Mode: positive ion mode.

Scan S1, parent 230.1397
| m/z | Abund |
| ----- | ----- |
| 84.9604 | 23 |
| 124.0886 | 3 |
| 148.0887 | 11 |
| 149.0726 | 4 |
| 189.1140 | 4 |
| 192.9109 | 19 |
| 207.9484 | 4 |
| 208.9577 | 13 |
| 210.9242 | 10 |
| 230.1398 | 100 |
Best ion formula, uncertain: C12H16N5+. This spectrum alone may not be enough to confirm it. tR 2.6 min.

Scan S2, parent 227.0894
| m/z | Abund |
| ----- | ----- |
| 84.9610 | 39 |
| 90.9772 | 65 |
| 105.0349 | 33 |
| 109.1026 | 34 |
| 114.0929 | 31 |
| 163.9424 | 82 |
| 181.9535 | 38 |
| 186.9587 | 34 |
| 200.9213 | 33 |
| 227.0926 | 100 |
Formula: undetermined. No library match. tR 2.6 min.

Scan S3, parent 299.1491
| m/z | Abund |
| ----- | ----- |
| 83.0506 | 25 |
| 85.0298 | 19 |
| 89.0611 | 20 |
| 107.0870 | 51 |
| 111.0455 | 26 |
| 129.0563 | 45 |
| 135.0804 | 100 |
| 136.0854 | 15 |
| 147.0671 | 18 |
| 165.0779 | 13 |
Best ion formula, uncertain: C15H23O6+. This spectrum alone may not be enough to confirm it. tR 2.6 min.

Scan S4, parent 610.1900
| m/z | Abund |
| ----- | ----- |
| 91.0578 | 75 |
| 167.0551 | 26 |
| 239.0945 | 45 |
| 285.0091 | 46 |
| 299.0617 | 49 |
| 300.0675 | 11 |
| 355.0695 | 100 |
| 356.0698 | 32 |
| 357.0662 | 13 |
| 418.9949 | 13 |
Likely siloxane background ion. tR 2.7 min.

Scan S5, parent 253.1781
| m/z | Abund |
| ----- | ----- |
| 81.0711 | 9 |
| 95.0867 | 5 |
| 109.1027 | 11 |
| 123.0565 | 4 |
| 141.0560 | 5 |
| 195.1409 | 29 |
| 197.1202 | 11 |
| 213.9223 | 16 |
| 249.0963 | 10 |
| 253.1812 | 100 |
Best ion formula, uncertain: C15H25O3+. This spectrum alone may not be enough to confirm it. tR 2.7 min.

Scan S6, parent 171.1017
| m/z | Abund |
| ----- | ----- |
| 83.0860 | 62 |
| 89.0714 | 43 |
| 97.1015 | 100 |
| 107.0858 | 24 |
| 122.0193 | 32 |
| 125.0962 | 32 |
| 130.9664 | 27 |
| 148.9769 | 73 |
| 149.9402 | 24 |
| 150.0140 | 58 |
Likely formula C9H14O3 ([M+H]+, ion C9H15O3+). tR 2.7 min.

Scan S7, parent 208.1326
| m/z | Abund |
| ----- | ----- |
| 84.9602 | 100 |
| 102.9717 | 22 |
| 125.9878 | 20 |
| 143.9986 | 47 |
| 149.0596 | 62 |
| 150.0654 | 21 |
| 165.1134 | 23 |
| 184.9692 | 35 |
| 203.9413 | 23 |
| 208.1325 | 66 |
Best ion formula, uncertain: C12H18NO2+. Much of the strong signal is not assigned to this ion. tR 2.7 min.

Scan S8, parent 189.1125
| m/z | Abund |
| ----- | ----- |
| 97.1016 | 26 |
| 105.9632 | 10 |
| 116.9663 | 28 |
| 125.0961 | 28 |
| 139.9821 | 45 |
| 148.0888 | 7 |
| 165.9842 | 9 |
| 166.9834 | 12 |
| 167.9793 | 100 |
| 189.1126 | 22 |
Best ion formula, uncertain: C9H17O4+. Much of the strong signal is not assigned to this ion. tR 2.7 min.

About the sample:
MS platform: Q Exactive
Run type: blank
Study: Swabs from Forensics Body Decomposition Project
Tags: Corpse, Swab, Decomposition
